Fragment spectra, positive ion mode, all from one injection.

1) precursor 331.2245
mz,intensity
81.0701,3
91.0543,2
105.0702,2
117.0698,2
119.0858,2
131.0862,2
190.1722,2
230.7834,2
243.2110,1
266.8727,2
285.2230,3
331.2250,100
The ion is C19H32NaO3+. This ion alone may not settle the call. tR 7.6 min.
Peak formulas, by exact mass: 81.0701 C6H9+; 91.0543 C7H7+; 105.0702 C8H9+; 117.0698 C9H9+; 119.0858 C9H11+; 131.0862 C10H11+; 190.1722 C14H22+•; 243.2110 C18H27+ (loss of CH5NaO3); 331.2250 precursor

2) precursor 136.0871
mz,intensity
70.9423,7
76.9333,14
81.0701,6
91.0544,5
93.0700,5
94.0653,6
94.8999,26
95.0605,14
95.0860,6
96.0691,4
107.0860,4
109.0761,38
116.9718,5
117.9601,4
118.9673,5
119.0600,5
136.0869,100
The ion is C7H10N3+. tR 7.6 min.

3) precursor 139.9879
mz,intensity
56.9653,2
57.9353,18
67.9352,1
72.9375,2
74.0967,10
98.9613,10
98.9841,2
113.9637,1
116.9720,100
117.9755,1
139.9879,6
Reads as inorganic or metal-containing ion. A better scan would help confirm this. tR 7.6 min.

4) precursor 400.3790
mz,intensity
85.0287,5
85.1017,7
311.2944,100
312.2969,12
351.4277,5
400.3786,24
The ion is C24H50NO3+. A better scan would help confirm this. tR 7.6 min.
Peak formulas, by exact mass: 85.0287 C4H5O2+; 85.1017 C6H13+; 311.2944 C20H39O2+ (loss of C4H11NO); 400.3786 precursor
Chance of each structure for C24H50NO3 [M]+: 2-hydroxyethyl-dimethyl-(2-octadecanoyloxyethyl)azanium, CCCCCCCCCCCCCCCCCC(=O)OCC[N+](C)(C)CCO 38%; other 62%

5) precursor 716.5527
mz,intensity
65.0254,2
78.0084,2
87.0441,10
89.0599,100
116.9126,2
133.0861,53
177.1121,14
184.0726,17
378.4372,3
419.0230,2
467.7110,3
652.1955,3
Tentatively CCCCCCCCCCCCCCOCCOCCOCCOCCOCCOCCOCCOCCOCCOCCOCCO or a related isomer (C36H74O12, [M+NH4]+). tR 7.6 min.
Peak formulas, by exact mass: 87.0441 C4H7O2+; 89.0599 C4H9O2+; 133.0861 C6H13O3+; 177.1121 C8H17O4+; 184.0726 C9H12O4+•
Chance of each structure for C36H74O12 [M+NH4]+: CCCCCCCCCCCCCCOCCOCCOCCOCCOCCOCCOCCOCCOCCOCCOCCO 63%; other 37%

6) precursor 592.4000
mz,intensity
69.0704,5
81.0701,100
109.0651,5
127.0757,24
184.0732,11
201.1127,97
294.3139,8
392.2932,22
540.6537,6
C30H59NO8P+; most likely C30H58NO8P as [M+H]+. No structure assigned. tR 7.6 min.
Peak formulas, by exact mass: 69.0704 C5H9+; 81.0701 C6H9+; 109.0651 C7H9O+; 127.0757 C7H11O2+; 184.0732 C5H15NO4P+; 201.1127 C10H17O4+; 392.2932 C20H43NO4P+

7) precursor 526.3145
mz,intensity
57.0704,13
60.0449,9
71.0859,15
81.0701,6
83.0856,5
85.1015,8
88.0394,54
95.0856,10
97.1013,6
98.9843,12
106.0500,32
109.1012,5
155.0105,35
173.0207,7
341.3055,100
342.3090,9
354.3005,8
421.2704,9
Tentatively the lipid LPS 18:0 (C24H48NO9P, [M+H]+). tR 7.7 min.
Peak formulas, by exact mass: 57.0704 C4H9+; 60.0449 C2H6NO+; 71.0859 C5H11+; 81.0701 C6H9+; 83.0856 C6H11+; 85.1015 C6H13+; 88.0394 C3H6NO2+; 95.0856 C7H11+; 97.1013 C7H13+; 98.9843 H4O4P+; 106.0500 C3H8NO3+; 109.1012 C8H13+; 155.0105 C3H8O5P+; 173.0207 C3H10O6P+; 341.3055 C21H41O3+; 354.3005 C21H40NO3+; 421.2704 C21H42O6P+

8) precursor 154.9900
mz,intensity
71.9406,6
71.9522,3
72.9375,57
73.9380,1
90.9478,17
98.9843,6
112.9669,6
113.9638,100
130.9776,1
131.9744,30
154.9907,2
Reads as inorganic or metal-containing ion. tR 7.7 min.

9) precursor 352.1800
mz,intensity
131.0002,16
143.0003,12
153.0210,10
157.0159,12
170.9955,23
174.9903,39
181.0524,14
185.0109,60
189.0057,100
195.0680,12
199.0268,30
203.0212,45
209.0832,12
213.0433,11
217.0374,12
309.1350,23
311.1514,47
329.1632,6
Reads as metal adduct ion. tR 7.7 min.

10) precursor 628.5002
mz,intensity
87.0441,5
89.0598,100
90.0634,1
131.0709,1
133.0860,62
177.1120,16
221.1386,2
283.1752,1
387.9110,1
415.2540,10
Tentatively CCCCCCCCCCCCCCOCCOCCOCCOCCOCCOCCOCCOCCOCCO or a related isomer (C32H66O10, [M+NH4]+). tR 7.7 min.
Peak formulas, by exact mass: 87.0441 C4H7O2+; 89.0598 C4H9O2+; 133.0860 C6H13O3+; 177.1120 C8H17O4+; 415.2540 C18H39O10+
Chance of each structure for C32H66O10 [M+NH4]+: CCCCCCCCCCCCCCOCCOCCOCCOCCOCCOCCOCCOCCOCCO 66%; other 34%

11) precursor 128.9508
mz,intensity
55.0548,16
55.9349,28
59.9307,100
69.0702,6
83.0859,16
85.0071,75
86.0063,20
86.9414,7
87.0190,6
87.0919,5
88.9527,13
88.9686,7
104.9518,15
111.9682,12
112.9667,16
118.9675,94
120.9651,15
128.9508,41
Reads as inorganic or metal-containing ion. tR 7.7 min.

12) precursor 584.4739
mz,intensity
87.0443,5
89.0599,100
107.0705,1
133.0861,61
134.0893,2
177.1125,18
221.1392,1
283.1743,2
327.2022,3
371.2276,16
Tentatively CCCCCCCCCCCCCCOCCOCCOCCOCCOCCOCCOCCOCCO or a related isomer (C30H62O9, [M+NH4]+). tR 7.7 min.
Peak formulas, by exact mass: 87.0443 C4H7O2+; 89.0599 C4H9O2+; 133.0861 C6H13O3+; 177.1125 C8H17O4+; 371.2276 C16H35O9+
Chance of each structure for C30H62O9 [M+NH4]+: CCCCCCCCCCCCCCOCCOCCOCCOCCOCCOCCOCCOCCO 60%; other 40%

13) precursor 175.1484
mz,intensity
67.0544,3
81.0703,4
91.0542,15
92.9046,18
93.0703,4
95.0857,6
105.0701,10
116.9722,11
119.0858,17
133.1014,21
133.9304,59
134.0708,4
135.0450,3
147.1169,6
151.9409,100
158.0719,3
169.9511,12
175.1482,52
The ion is C13H19+. Much of the strong signal is not assigned to this ion. tR 7.7 min.

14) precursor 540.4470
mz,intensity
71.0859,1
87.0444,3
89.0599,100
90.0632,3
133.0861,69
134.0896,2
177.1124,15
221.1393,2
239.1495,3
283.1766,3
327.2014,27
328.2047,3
Tentatively CCCCCCCCCCCCCCOCCOCCOCCOCCOCCOCCOCCO or a related isomer (C28H58O8, [M+NH4]+). tR 7.7 min.
Peak formulas, by exact mass: 327.2014 C14H31O8+
Chance of each structure for C28H58O8 [M+NH4]+: CCCCCCCCCCCCCCOCCOCCOCCOCCOCCOCCOCCO 61%; other 39%

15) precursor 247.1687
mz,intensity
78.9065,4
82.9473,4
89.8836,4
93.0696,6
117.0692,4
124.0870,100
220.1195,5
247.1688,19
Ion formula probably C16H23O2+. A better scan would help confirm this. tR 7.8 min.

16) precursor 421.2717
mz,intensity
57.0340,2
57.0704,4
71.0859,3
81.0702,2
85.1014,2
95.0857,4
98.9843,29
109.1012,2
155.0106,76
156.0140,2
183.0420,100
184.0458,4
Ion formula probably C21H42O6P+. tR 7.8 min.
Peak formulas, by exact mass: 57.0704 C4H9+; 98.9843 H4O4P+; 155.0106 C3H8O5P+; 183.0420 C5H12O5P+

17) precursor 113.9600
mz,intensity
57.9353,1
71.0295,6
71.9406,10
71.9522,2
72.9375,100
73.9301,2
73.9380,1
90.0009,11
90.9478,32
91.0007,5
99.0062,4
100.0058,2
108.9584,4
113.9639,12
Reads as inorganic or metal-containing ion. tR 7.8 min.

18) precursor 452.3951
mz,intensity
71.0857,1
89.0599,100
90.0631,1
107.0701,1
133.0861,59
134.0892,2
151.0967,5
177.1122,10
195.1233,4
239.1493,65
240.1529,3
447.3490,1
[M+NH4]+ of C24H50O6; probably CCCCCCCCCCCCCCOCCOCCOCCOCCOCCO or a near isomer. Class: Organooxygen compounds. tR 7.8 min.
Peak formulas, by exact mass: 151.0967 C6H15O4+; 239.1493 C10H23O6+
Chance of each structure for C24H50O6 [M+NH4]+: CCCCCCCCCCCCCCOCCOCCOCCOCCOCCO 75%; other 25%

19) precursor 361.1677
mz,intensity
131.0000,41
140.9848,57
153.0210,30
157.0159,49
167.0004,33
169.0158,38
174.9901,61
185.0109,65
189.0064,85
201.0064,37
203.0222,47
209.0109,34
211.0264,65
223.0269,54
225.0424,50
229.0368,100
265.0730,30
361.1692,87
Likely nickel adduct ion: NiC17H35O2S+. tR 7.8 min.

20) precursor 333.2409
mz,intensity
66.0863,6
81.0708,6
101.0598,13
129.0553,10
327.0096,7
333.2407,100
Ion formula probably C21H33O3+. A better scan would help confirm this. tR 7.8 min.
Peak formulas, by exact mass: 81.0708 C6H9+; 101.0598 C5H9O2+; 129.0553 C6H9O3+; 333.2407 precursor

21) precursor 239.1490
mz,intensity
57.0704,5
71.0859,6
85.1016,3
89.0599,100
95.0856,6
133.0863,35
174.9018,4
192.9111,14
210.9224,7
Likely pentaethylene glycol, OCCOCCOCCOCCOCCO (C10H22O6, [M+H]+). tR 7.8 min.
Peak formulas, by exact mass: 57.0704 C4H9+; 71.0859 C5H11+; 89.0599 C4H9O2+ from *CCOCCO; 95.0856 C7H11+; 133.0863 C6H13O3+ from *CCOCCOCCO
Chance of each structure for C10H22O6 [M+H]+: pentaethylene glycol, OCCOCCOCCOCCOCCO 86%; other 14%

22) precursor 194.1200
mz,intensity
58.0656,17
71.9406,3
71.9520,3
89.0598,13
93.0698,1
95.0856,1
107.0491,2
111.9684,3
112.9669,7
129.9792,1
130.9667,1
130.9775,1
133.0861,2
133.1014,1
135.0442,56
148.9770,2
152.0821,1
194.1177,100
C11H16NO2+; most likely C11H15NO2 as [M+H]+. No structure assigned. tR 7.8 min.
Peak formulas, by exact mass: 58.0656 C3H8N+; 107.0491 C7H7O+ (loss of C4H9NO); 135.0442 C8H7O2+ (loss of C3H9N); 194.1177 precursor
Chance of each structure for C11H15NO2 [M+H]+: Butyl 4-aminobenzoate, CCCCOC(=O)c1ccc(N)cc1 35%; pentyl pyridine-4-carboxylate, CCCCCOC(=O)c1ccncc1 4%; other 61%

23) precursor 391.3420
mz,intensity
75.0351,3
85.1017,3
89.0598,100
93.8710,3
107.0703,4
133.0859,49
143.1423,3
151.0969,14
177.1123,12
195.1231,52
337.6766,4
[M+H]+ of C22H46O5; probably 2-[2-[2-(2-tetradecoxyethoxy)ethoxy]ethoxy]ethanol, CCCCCCCCCCCCCCOCCOCCOCCOCCO or a near isomer. Class: Organooxygen compounds. tR 7.8 min.
Peak formulas, by exact mass: 107.0703 C4H11O3+; 151.0969 C6H15O4+; 195.1231 C8H19O5+
Chance of each structure for C22H46O5 [M+H]+: 2-[2-[2-(2-tetradecoxyethoxy)ethoxy]ethoxy]ethanol, CCCCCCCCCCCCCCOCCOCCOCCOCCO 72%; other 28%

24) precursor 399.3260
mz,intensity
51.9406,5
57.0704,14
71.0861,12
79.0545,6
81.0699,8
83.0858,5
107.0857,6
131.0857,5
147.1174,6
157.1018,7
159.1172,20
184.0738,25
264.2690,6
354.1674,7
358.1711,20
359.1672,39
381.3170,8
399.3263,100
Precursor loses H2O to 381.3170. Small ions: 159.1172 C12H15+, 157.1018 C12H13+, 147.1174 C11H15+, 131.0857 C10H11+, 107.0857 C8H11+, 83.0858 C6H11+, 81.0699 C6H9+, 79.0545 C6H7+, 71.0861 C5H11+, 57.0704 C4H9+. tR 7.8 min.

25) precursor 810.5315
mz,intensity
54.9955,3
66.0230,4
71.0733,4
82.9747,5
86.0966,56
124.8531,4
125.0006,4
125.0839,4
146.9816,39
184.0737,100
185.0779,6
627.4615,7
C44H77NO10P+; most likely C44H76NO10P as [M+H]+. No structure assigned. tR 7.8 min.
Peak formulas, by exact mass: 86.0966 C5H12N+; 125.0006 C2H6O4P+; 184.0737 C5H15NO4P+
Chance of each structure: CCCCCCCCCCCCCCCC(=O)OCC(COP(=O)([O-])OCC[N+](C)(C)C)OC(=O)CCCC=CCC1C=CC(=O)C1=CC1OC1CCCCC as [M+H]+ 4%; CCCCCC=CC=CC(=O)CCCCCCCC(=O)OC(COC(=O)CCCCCCCCc1oc(CCC)c(C)c1C)COP(=O)(O)OCC[N+](C)(C)C as [M+H]+ 3%; CCC=CCC(O)C=CC=CCCCCCCCC(=O)OC(COC(=O)CCCCCCCCc1oc(CCC)c(C)c1C)COP(=O)(O)OCC[N+](C)(C)C as [M+H]+ 3%; CCC=CCC(O)C=CC=CCCCCCCCC(=O)OCC(COP(=O)(O)OCC[N+](C)(C)C)OC(=O)CCCCCCCCc1oc(CCC)c(C)c1C as [M+H]+ 3%; other 87%

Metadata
Source: Mus musculus
MS platform: Q Exactive
Preparation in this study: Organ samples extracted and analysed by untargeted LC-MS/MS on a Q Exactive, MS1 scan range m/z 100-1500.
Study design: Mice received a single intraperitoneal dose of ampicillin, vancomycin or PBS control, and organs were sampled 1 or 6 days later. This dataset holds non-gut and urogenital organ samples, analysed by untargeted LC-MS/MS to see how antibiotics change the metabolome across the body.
Sample: material: lung; sex: female
Study: ABX 3D Mouse Plates 22-28
Keywords: 3DMouse
